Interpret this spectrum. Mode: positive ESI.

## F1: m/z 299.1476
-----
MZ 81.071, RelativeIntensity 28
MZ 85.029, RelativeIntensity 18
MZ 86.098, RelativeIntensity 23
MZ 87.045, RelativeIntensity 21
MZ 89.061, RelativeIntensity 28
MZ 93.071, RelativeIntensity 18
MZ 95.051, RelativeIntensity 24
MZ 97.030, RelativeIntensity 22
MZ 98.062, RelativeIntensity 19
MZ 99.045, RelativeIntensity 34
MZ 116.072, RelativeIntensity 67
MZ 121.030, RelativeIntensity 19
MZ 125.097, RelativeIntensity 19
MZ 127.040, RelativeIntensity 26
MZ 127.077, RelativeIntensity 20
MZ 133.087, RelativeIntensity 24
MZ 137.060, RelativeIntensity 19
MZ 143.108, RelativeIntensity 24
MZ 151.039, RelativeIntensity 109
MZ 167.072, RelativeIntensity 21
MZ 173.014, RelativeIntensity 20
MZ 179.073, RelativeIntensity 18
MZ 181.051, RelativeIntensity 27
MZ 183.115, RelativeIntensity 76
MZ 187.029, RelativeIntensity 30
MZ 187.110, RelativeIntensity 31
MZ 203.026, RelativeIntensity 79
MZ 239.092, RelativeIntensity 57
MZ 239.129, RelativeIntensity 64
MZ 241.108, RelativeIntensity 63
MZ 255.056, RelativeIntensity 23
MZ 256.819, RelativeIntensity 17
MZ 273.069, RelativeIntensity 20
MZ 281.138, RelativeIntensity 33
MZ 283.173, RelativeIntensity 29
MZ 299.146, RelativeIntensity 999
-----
Mass differences fit H2O to 281.138. Small ions: 137.060 C8H9O2+. No formula scored well. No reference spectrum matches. tR 0.9 min.

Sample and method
Listed for the study as a whole: Homo sapiens, environmental samples
Acquired on: Orbitrap (Q-Exactive)
Study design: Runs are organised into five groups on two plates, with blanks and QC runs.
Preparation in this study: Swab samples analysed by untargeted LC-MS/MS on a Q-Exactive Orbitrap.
Material: swab
